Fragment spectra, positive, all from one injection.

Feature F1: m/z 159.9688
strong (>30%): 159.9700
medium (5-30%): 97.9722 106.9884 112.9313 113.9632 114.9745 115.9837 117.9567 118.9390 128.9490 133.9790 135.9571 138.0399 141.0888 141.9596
Reads as inorganic or metal-containing ion. Retention 12.0 min.

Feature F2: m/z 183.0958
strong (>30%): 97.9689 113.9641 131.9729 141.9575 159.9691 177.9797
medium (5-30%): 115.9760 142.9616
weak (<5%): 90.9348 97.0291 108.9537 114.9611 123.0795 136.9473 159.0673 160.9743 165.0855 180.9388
Reads as inorganic or metal-containing ion. Retention 11.5 min.

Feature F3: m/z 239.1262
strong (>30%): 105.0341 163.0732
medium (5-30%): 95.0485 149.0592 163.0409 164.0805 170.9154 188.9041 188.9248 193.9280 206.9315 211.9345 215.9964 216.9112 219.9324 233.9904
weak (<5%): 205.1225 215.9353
Ion formula C13H19O4+; adduct and structure open. A better scan would help confirm this. Some main peaks are unassigned, so the spectrum may be mixed. Retention 11.5 min.

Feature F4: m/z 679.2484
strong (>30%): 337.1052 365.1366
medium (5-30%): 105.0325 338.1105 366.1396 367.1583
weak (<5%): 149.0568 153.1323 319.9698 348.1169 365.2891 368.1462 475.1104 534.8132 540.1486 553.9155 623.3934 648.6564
Tentative composition C35H35N8O5S+. A better scan would help confirm this. Retention 12.3 min.
Chance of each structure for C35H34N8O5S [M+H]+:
  [C-]#[N+]C(=Cc1cc2c(s1)-c1ccc(N(C)CCOC(=O)NCc3ccc(COc4nc(N)nc5nc[nH]c45)cc3)cc1C2(C)C)C(=O)OC: 13%
  COC(=O)C(C#N)=Cc1cc2c(s1)-c1ccc(N(C)CCOC(=O)NCc3ccc(COc4nc(N)nc5nc[nH]c45)cc3)cc1C2(C)C: 7%
  none of these: 80%
Peak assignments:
  105.0325 = C7H5O+

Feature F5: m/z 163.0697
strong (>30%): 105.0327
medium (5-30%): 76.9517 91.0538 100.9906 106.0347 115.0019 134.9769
No annotation. Retention 12.2 min.

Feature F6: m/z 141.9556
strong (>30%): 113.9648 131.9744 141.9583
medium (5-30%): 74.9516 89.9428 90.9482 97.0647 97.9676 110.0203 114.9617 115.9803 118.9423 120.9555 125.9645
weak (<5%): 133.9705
Reads as inorganic or metal-containing ion. Retention 11.9 min.

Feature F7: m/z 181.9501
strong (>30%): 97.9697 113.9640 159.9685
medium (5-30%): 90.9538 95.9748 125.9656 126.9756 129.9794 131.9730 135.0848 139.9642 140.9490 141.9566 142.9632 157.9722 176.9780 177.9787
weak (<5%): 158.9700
Reads as inorganic or metal-containing ion. Retention 11.5 min.

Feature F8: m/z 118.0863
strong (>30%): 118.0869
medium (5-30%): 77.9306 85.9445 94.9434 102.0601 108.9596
Ion formula C5H12NO2+; adduct and structure open. Retention 12.6 min.

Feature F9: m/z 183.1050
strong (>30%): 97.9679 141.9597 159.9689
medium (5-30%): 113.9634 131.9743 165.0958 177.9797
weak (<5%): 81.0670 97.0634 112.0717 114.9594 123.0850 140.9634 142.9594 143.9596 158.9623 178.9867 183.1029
Reads as inorganic or metal-containing ion. Retention 11.5 min.

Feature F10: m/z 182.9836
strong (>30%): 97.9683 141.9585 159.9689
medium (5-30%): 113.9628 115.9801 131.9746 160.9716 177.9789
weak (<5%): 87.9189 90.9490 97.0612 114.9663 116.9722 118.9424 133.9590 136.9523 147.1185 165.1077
Reads as inorganic or metal-containing ion. Retention 11.6 min.

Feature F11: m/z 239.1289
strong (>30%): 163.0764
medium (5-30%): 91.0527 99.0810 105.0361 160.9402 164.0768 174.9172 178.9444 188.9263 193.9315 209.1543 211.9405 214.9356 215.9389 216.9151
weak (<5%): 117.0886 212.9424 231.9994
Tentative composition C13H19O4+. A better scan would help confirm this. Retention 11.4 min.

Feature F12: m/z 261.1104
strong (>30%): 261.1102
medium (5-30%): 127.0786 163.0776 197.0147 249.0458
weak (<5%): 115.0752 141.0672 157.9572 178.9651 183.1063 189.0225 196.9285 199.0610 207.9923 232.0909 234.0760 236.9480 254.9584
Ion formula C13H18NaO4+; adduct and structure open. This ion alone may not settle the call. Retention 12.1 min.

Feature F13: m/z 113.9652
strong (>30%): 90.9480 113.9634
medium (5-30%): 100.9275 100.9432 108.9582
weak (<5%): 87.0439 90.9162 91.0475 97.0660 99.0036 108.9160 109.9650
Reads as iron adduct ion (FeC2H4NO+). Retention 12.1 min.

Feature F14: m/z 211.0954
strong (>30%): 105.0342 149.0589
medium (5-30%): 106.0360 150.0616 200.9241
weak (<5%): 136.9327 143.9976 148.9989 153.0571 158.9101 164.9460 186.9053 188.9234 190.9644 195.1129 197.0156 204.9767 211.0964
Likely 2-(2-Hydroxyethoxy)ethyl benzoate, O=C(OCCOCCO)c1ccccc1 (C11H14O4, [M+H]+). Class: Benzene and substituted derivatives. A better scan would help confirm this. Retention 12.0 min.
Chance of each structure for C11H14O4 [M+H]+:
  2-(2-Hydroxyethoxy)ethyl benzoate, O=C(OCCOCCO)c1ccccc1: 71%
  none of these: 29%
Peak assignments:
  211.0964 = C11H15O4+ precursor
  149.0589 = C9H9O2+ (*CCOC(=O)c1ccccc1)
  105.0342 = C7H5O+ benzoyl

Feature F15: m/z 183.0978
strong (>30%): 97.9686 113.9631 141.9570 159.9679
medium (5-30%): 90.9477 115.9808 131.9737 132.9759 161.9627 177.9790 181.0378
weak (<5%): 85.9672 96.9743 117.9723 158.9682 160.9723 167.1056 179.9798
Reads as inorganic or metal-containing ion. Retention 11.7 min.

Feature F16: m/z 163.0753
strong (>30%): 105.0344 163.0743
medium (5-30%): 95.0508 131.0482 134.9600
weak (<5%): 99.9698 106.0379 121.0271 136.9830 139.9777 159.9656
Ion formula C10H11O2+; adduct and structure open. A better scan would help confirm this. Retention 12.5 min.

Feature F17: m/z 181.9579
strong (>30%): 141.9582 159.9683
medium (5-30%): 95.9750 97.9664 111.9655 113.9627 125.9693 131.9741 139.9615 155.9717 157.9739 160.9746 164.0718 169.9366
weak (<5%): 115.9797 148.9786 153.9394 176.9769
Reads as inorganic or metal-containing ion. Retention 11.5 min.

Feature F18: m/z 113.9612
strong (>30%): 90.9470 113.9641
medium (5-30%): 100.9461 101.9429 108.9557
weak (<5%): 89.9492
Reads as inorganic or metal-containing ion. A better scan would help confirm this. Retention 12.1 min.

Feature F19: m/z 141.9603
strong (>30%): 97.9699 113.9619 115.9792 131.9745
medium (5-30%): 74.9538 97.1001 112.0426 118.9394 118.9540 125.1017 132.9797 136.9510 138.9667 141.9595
Reads as inorganic or metal-containing ion. Retention 12.1 min.

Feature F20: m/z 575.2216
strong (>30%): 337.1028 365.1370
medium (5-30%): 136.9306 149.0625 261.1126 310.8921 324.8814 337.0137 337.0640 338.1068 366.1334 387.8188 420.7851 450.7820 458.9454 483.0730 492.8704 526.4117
Tentative composition C31H36NaO9+. A better scan would help confirm this. Retention 11.7 min.
Peak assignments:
  337.1028 = C18H18NaO5+
  261.1126 = C15H17O4+

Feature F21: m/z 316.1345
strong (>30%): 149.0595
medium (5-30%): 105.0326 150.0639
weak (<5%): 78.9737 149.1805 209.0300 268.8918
Formula candidates: C21H18NO2+ 0.11. Retention 12.6 min.

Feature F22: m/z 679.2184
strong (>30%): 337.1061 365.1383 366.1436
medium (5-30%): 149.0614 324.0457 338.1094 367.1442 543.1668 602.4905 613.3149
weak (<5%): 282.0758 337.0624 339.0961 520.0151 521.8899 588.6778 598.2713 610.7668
Formula candidates: C27H39N2O18+ 0.42. Retention 12.5 min.

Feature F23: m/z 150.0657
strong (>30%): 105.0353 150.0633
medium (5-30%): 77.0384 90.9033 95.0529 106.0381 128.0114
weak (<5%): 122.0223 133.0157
Ion formula C7H8N3O+; adduct and structure open. A better scan would help confirm this. Retention 12.2 min.

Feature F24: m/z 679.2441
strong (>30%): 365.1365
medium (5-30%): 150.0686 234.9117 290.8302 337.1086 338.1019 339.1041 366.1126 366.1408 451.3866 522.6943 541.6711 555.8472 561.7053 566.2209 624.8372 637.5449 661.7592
Tentative composition C35H35N8O5S+. Retention 11.5 min.
Chance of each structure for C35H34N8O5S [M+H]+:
  [C-]#[N+]C(=Cc1cc2c(s1)-c1ccc(N(C)CCOC(=O)NCc3ccc(COc4nc(N)nc5nc[nH]c45)cc3)cc1C2(C)C)C(=O)OC: 20%
  COC(=O)C(C#N)=Cc1cc2c(s1)-c1ccc(N(C)CCOC(=O)NCc3ccc(COc4nc(N)nc5nc[nH]c45)cc3)cc1C2(C)C: 10%
  none of these: 70%
Peak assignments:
  566.2209 = C32H32N5O3S+
  339.1041 = C20H19O3S+
  150.0686 = C4H12N3OS+

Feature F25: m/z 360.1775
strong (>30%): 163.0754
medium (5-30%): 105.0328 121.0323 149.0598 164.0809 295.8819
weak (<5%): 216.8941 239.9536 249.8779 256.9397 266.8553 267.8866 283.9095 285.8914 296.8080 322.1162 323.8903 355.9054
Formula candidates: C16H30N3O2S2+ 0.12. Retention 11.7 min.

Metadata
Species: Homo sapiens
Acquired on: maXis
Study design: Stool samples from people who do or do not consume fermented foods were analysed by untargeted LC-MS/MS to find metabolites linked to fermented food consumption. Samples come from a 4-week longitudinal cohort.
Material: feces
Title: Danone fermentation study
